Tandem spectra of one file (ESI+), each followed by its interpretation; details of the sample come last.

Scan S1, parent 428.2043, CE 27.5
55.0545; 62 "C4H7+" / 60.0810; 242 "C3H10N+" / 70.0651; 49 "C4H8N+" / 71.0729; 97 / 72.0807; 22 / 79.0539; 29 / 81.0696; 22 / 83.0854; 41 "C6H11+" / 84.0805; 23 / 86.0963; 785 "C5H12N+" / 97.1011; 67 "C7H13+" / 98.9839; 49 "H4O4P+" / 104.1068; 1000 "C5H14NO+" / 107.0853; 26 / 120.0805; 60 "C8H10N+" / 124.9996; 381 "C2H6O4P+" / 125.0959; 56 "C8H13O+" / 184.0730; 991 "C5H15NO4P+" / 188.0697; 24 / 245.1375; 25 / 410.1928; 48 "C17H33NO8P+ loss of H2O" / 428.2029; 304 "C17H35NO9P+ (precursor)"
Annotation?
Probably LPC 9:1;O2, C17H34NO9P, as [M+H]+. (p = 0.77).

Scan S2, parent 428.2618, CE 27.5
57.0702; 124 "C4H9+" / 72.0443; 452 "C3H6NO+" / 72.9979; 21 / 81.0699; 34 / 88.0214; 1000 "C3H6NS+" / 91.0540; 24 / 93.0698; 26 / 95.0854; 42 "C7H11+" / 97.0647; 54 "C6H9O+" / 109.0645; 42 "C7H9O+" / 119.0853; 45 "C9H11+" / 121.0644; 52 "C8H9O+" / 137.0961; 49 "C9H13O+" / 161.0956; 27 / 177.1272; 156 "C12H17O+" / 196.0782; 54 "C10H14NOS+" / 208.0794; 33 / 252.1424; 31 / 264.1415; 89 "C15H22NOS+ loss of C11H16O" / 316.1364; 102 "C18H22NO2S+ loss of C8H16" / 372.1987; 194 "C22H30NO2S+ loss of C4H8" / 428.2618; 72 "C26H38NO2S+ (precursor)"
Annotation?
Ion C26H38NO2S+, likely [M+H]+ of C26H37NO2S; structure open. (p = 0.76).
Chance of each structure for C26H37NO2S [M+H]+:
  19% Cc1cc(Cc2cc(C)cc(C(C)(C)C)c2OC(=S)N(C)C)c(O)c(C(C)(C)C)c1 (in silico)
  81% none of these

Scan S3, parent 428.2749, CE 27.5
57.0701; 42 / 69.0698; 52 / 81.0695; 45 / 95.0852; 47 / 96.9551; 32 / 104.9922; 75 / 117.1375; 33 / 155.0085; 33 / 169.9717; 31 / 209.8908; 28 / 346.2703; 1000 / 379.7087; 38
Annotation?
Ranked ion formulas (unconfirmed): C21H38N3O6+ (69% of fragment height). If right, neutral C21H37N3O6, [M+H]+. If C21H38N3O6+: peaks explained: 346.2703 C17H36N3O4+, 95.0852 C7H11+, 81.0695 C6H9+, 69.0698 C5H9+, 57.0701 C4H9+.

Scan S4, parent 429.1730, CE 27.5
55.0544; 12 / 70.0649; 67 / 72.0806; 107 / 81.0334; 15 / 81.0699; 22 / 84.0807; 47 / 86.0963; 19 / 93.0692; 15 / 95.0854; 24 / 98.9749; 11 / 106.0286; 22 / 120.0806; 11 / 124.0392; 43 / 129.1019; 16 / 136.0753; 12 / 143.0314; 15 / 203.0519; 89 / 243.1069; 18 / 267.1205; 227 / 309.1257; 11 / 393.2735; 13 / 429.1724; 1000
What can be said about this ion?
Losses from the precursor: C6H10O5 to 267.1205. Small ions: 136.0753 C8H10NO+, 129.1019 C6H13N2O+, 124.0392 C6H6NO2+, 95.0854 C7H11+, 93.0692 C7H9+, 86.0963 C5H12N+, 84.0807 C5H10N+, 81.0699 C6H9+, 81.0334 C5H5O+, 72.0806 C4H10N+, 70.0649 C4H8N+, 55.0544 C4H7+. Often a marker: 84.0807 (lysine or pipecolate immonium), 70.0649 (proline immonium); isomers are possible. Ranked ion formulas (unconfirmed): C16H25N6O8+ (94% of fragment height).

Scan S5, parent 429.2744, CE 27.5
91.0540; 50 "C7H7+" / 93.0698; 22 / 105.0698; 60 "C8H9+" / 107.0855; 23 / 117.0694; 22 / 119.0853; 228 "C9H11+" / 121.0643; 37 / 131.0851; 21 / 133.1011; 121 "C10H13+" / 135.0804; 53 "C9H11O+" / 136.0517; 26 / 137.0593; 33 / 137.0959; 246 "C9H13O+" / 149.0957; 57 "C10H13O+" / 149.1320; 74 "C11H17+" / 151.1118; 40 "C10H15O+" / 161.0957; 144 "C11H13O+" / 165.0905; 49 "C10H13O2+" / 177.1270; 1000 "C12H17O+" / 178.1306; 24 / 179.1063; 71 "C11H15O2+"
Annotation?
Ion formula probably C25H37N2O4+. (p = 0.60).

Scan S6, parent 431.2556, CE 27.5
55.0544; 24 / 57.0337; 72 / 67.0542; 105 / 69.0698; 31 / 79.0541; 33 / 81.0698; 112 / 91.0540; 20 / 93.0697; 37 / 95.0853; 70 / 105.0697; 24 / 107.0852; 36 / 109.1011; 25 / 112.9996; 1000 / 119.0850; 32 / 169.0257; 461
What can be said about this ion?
Ranked ion formulas (unconfirmed): C22H40O6P+ (100% of fragment height); C27H36NaO3+ (100% of fragment height); C24H40KO4+ (100% of fragment height). If right, neutral C22H39O6P, [M+H]+. If C22H40O6P+: fragments: 169.0257 C4H10O5P+, 112.9996 CH6O4P+, 95.0853 C7H11+, 81.0698 C6H9+, 67.0542 C5H7+, 57.0337 C3H5O+.

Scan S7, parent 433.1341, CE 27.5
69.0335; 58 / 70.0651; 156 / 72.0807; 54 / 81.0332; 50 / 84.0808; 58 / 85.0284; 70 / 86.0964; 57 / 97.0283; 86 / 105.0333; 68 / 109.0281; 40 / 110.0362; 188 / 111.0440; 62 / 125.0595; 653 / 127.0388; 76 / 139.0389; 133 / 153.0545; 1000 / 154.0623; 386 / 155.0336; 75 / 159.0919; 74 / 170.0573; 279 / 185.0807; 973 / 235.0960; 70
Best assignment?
Small ions: 159.0919 C10H11N2+, 155.0336 C7H7O4+, 153.0545 C8H9O3+, 139.0389 C7H7O3+, 127.0388 C6H7O3+, 125.0595 C7H9O2+, 111.0440 C6H7O2+, 97.0283 C5H5O2+, 86.0964 C5H12N+, 85.0284 C4H5O2+, 84.0808 C5H10N+, 72.0807 C4H10N+, 70.0651 C4H8N+, 69.0335 C4H5O+. Often a marker: 70.0651 (proline immonium); isomers are possible.

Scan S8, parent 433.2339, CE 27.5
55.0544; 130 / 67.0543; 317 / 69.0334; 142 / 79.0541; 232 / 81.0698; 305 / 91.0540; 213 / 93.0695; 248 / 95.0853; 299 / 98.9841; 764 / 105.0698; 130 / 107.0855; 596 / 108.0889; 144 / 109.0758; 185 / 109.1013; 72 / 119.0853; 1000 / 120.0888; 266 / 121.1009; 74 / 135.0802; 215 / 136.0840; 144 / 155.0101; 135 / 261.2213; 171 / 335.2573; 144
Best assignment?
Losses from the precursor: H3PO4 to 335.2573. Small ions: 135.0802 C9H11O+, 121.1009 C9H13+, 119.0853 C9H11+, 109.1013 C8H13+, 109.0758 C6H9N2+, 107.0855 C8H11+, 105.0698 C8H9+, 95.0853 C7H11+, 93.0695 C7H9+, 91.0540 C7H7+, 81.0698 C6H9+, 79.0541 C6H7+, 69.0334 C4H5O+, 67.0543 C5H7+, 55.0544 C4H7+. Often a marker: 91.0540 (benzyl or tropylium); isomers are possible. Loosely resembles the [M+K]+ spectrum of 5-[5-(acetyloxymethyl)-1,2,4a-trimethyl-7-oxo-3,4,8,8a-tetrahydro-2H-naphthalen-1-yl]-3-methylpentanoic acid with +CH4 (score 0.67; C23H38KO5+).

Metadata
Source given for the study: Triticum aestivum
Acquired on: Q Exactive
Data set: Reference metabolome of Triticum aestivum, several tissues, redundant spectra removed
